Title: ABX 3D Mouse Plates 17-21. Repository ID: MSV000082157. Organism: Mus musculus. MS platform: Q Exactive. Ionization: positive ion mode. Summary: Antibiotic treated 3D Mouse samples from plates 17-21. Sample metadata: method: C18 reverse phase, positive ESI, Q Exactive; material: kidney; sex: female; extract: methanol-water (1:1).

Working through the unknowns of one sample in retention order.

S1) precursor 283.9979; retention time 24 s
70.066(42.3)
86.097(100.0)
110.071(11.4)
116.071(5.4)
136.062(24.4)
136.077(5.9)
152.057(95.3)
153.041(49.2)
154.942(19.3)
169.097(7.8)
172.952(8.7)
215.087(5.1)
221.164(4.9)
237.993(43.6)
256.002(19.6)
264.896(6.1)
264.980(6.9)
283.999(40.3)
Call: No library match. No formula scored well. Losses from the precursor: CO to 256.002, CH2O2 to 237.993. Low-mass fragments fit 70.066 C4H8N+. Commonly read as 70.066 (proline immonium), though other structures fit.

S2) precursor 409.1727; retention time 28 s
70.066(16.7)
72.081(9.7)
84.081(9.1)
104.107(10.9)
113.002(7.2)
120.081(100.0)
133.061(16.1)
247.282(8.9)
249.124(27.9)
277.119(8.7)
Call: Tentative composition C18H25N4O7+.
Ranked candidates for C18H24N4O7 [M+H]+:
- Glu-Phe-Asn, NC(=O)CC(NC(=O)C(Cc1ccccc1)NC(=O)C(N)CCC(=O)O)C(=O)O 0.16
- Phe-Glu-Asn, NC(=O)CC(NC(=O)C(CCC(=O)O)NC(=O)C(N)Cc1ccccc1)C(=O)O 0.05
- none of these 0.79
Peak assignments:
- 70.066 C4H8N+
- 72.081 C4H10N+
- 84.081 C5H10N+
- 104.107 C5H14NO+
- 120.081 C8H10N+
- 133.061 C4H9N2O3+
- 249.124 C13H17N2O3+
- 277.119 C14H17N2O4+

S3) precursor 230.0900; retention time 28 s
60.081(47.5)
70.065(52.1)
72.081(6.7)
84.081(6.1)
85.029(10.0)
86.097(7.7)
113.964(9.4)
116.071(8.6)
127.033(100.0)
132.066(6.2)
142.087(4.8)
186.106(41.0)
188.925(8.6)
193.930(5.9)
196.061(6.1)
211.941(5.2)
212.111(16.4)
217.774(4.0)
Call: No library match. No formula scored well. Low-mass fragments fit 85.029 C4H5O2+, 84.081 C5H10N+, 72.081 C4H10N+, 70.065 C4H8N+, 60.081 C3H10N+. Commonly read as 70.065 (proline immonium), though other structures fit.

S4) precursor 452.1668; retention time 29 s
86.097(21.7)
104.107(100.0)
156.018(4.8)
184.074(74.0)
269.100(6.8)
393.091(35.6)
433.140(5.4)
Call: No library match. No formula scored well. Low-mass fragments fit 104.107 C5H14NO+, 86.097 C5H12N+. Commonly read as 104.107 (choline), though other structures fit.

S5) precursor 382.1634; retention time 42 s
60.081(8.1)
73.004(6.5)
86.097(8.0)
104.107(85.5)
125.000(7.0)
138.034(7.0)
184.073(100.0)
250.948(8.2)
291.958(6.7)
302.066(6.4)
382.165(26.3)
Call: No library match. Ranked ion formulas (unconfirmed): C15H29NO8P+ (74% of fragment height). Assuming C15H29NO8P+: fragment formulas: 184.073 C5H15NO4P+, 125.000 C2H6O4P+, 104.107 C5H14NO+, 86.097 C5H12N+, 60.081 C3H10N+.

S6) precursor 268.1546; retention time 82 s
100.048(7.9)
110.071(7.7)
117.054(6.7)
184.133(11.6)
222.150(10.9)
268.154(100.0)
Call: Tentative composition C14H22NO4+. Class: Carboxylic acids and derivatives.
Ranked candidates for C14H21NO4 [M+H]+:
- O=C(O)CCCCCN1C(=O)C2CCCCC2C1=O 0.11
- none of these 0.89
Peak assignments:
- 117.054 C5H9O3+
- 184.133 C10H18NO2+ loss of C4H4O2
- 222.150 C13H20NO2+ loss of CH2O2
- 268.154 precursor

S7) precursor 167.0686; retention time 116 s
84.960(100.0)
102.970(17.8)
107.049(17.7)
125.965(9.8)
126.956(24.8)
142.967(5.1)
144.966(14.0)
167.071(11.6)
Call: Reads as inorganic or metal-containing ion.

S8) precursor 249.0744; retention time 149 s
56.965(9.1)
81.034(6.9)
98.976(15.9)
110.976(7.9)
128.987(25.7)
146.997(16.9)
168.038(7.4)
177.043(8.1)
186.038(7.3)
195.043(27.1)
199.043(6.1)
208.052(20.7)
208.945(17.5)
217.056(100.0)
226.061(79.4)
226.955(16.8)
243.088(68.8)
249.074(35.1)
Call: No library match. No formula scored well. Losses from the precursor: 3 H2O to 195.043. Low-mass fragments fit 81.034 C5H5O+.

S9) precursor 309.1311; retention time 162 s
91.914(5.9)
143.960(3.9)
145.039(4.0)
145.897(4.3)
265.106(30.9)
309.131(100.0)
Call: Tentative composition C14H22NaO6+.
Peak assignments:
- 265.106 C12H18NaO5+ loss of C2H4O
- 309.131 precursor

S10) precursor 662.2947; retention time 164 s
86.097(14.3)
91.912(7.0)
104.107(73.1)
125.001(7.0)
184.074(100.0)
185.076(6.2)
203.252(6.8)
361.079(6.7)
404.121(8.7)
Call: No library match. No formula scored well. Low-mass fragments fit 104.107 C5H14NO+, 86.097 C5H12N+. Commonly read as 104.107 (choline), though other structures fit.

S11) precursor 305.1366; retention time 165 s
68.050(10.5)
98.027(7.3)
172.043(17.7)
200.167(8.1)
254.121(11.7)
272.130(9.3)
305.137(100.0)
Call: Tentative composition C15H22NaO5+. This ion alone may not settle the call.

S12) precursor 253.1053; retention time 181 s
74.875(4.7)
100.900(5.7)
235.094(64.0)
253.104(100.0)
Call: Tentative composition C11H18NaO5+.
Peak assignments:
- 235.094 C11H16NaO4+ loss of H2O
- 253.104 precursor

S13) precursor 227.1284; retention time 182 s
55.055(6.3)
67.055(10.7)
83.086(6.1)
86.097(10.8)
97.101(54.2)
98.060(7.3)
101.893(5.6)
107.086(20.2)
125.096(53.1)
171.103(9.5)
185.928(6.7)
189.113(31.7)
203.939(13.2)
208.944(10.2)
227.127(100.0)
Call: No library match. No formula scored well. Low-mass fragments fit 125.096 C8H13O+, 107.086 C8H11+, 97.101 C7H13+, 86.097 C5H12N+, 83.086 C6H11+, 67.055 C5H7+, 55.055 C4H7+. Commonly read as 86.097 (leucine or isoleucine immonium), though other structures fit.

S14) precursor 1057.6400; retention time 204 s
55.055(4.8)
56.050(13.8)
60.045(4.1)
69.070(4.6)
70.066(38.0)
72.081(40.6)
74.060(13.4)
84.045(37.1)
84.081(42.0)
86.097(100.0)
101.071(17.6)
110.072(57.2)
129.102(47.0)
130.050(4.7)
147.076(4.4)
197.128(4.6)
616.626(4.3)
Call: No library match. No formula scored well. Low-mass fragments fit 129.102 C6H13N2O+, 110.072 C5H8N3+, 101.071 C4H9N2O+, 86.097 C5H12N+, 84.081 C5H10N+, 84.045 C4H6NO+, 74.060 C3H8NO+, 72.081 C4H10N+, 70.066 C4H8N+, 56.050 C3H6N+. Commonly read as 110.072 (histidine immonium), 86.097 (leucine or isoleucine immonium), 84.081 (lysine or pipecolate immonium), though other structures fit.

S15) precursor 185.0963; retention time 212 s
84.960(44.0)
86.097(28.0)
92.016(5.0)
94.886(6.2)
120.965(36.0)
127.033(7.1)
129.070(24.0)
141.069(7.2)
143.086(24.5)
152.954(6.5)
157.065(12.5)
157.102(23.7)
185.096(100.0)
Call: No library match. No formula scored well. Losses from the precursor: CO to 157.102, C2H4 to 157.065, C2H2O to 143.086. Low-mass fragments fit 157.102 C12H13+, 143.086 C11H11+, 129.070 C10H9+.

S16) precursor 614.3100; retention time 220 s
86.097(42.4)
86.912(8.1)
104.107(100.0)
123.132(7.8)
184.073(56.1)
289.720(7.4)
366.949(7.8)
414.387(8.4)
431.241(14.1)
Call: Tentative composition C30H49NO10P+.
Peak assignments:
- 86.097 C5H12N+
- 104.107 C5H14NO+
- 184.073 C5H15NO4P+
- 431.241 C18H40O9P+

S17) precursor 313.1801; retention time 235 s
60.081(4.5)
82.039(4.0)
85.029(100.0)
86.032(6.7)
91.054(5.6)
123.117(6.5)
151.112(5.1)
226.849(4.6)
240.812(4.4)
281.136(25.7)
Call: Tentative composition C20H25O3+.
Peak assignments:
- 85.029 C4H5O2+
- 91.054 C7H7+
- 123.117 C9H15+
- 151.112 C10H15O+

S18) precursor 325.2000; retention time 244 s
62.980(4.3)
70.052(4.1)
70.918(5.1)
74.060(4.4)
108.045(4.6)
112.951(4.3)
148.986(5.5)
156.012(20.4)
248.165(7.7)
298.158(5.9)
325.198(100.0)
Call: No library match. No formula scored well. Low-mass fragments fit 108.045 C6H6NO+, 74.060 C3H8NO+.

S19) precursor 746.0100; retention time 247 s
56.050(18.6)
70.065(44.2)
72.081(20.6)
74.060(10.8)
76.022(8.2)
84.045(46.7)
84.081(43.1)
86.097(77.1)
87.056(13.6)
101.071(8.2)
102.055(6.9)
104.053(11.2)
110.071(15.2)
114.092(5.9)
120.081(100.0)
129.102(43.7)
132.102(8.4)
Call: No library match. No formula scored well. Low-mass fragments fit 132.102 C6H14NO2+, 129.102 C6H13N2O+, 120.081 C8H10N+, 114.092 C6H12NO+, 110.071 C5H8N3+, 102.055 C4H8NO2+, 101.071 C4H9N2O+, 87.056 C3H7N2O+, 86.097 C5H12N+, 84.081 C5H10N+, 84.045 C4H6NO+, 74.060 C3H8NO+, 72.081 C4H10N+, 70.065 C4H8N+, 56.050 C3H6N+. Commonly read as 120.081 (phenylalanine immonium), 110.071 (histidine immonium), 86.097 (leucine or isoleucine immonium), though other structures fit.

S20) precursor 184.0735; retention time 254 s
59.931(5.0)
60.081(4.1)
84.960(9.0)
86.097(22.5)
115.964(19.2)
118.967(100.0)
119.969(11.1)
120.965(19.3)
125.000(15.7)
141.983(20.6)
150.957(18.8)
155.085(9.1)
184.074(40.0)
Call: Ion formula C5H15NO4P+; adduct and structure open. Much of the strong signal is not assigned to this ion.

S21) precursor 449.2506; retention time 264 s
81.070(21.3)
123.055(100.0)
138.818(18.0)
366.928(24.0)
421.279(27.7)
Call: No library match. No formula scored well. Low-mass fragments fit 123.055 C6H7N2O+, 81.070 C6H9+.

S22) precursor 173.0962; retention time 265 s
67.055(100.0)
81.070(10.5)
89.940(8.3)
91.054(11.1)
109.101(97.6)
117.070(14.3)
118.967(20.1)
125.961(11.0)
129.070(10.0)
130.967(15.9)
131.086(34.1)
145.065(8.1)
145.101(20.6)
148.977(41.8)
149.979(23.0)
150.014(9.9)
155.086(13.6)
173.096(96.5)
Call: Tentative composition C12H13O+.

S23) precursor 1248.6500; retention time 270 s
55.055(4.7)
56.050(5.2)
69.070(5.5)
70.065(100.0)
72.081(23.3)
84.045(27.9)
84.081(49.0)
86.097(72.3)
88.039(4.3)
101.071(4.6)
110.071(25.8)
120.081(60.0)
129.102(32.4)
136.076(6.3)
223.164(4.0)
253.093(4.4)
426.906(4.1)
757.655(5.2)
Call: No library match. No formula scored well. Low-mass fragments fit 136.076 C8H10NO+, 129.102 C6H13N2O+, 120.081 C8H10N+, 110.071 C5H8N3+, 86.097 C5H12N+, 84.081 C5H10N+, 84.045 C4H6NO+, 72.081 C4H10N+, 70.065 C4H8N+, 69.070 C5H9+, 56.050 C3H6N+. Commonly read as 120.081 (phenylalanine immonium), 110.071 (histidine immonium), 86.097 (leucine or isoleucine immonium), though other structures fit.

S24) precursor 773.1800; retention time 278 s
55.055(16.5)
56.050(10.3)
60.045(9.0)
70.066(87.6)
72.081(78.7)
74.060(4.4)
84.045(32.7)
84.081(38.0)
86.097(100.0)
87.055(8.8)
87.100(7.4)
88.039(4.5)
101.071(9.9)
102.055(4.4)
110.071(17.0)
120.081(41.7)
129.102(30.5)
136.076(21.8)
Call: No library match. No formula scored well. Low-mass fragments fit 136.076 C8H10NO+, 129.102 C6H13N2O+, 120.081 C8H10N+, 110.071 C5H8N3+, 101.071 C4H9N2O+, 87.055 C3H7N2O+, 86.097 C5H12N+, 84.081 C5H10N+, 84.045 C4H6NO+, 72.081 C4H10N+, 70.066 C4H8N+, 60.045 C2H6NO+, 56.050 C3H6N+, 55.055 C4H7+. Commonly read as 136.076 (tyrosine immonium), 120.081 (phenylalanine immonium), 110.071 (histidine immonium), though other structures fit.

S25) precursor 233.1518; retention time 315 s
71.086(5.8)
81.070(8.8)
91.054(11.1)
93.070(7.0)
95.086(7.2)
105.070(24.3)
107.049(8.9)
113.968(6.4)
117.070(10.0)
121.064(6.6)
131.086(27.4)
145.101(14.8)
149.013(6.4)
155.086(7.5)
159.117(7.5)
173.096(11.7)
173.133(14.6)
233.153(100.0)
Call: C13H22NaO2+; most likely C13H22O2 as [M+Na]+. No structure assigned. This ion alone may not settle the call.
Peak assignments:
- 71.086 C5H11+
- 81.070 C6H9+
- 91.054 C7H7+
- 93.070 C7H9+
- 95.086 C7H11+
- 105.070 C8H9+
- 107.049 C7H7O+
- 117.070 C9H9+
- 121.064 C8H9O+
- 131.086 C10H11+
- 145.101 C11H13+ loss of C2H9NaO2
- 159.117 C12H15+ loss of CH7NaO2
- 173.133 C13H17+ loss of H5NaO2
- 233.153 precursor
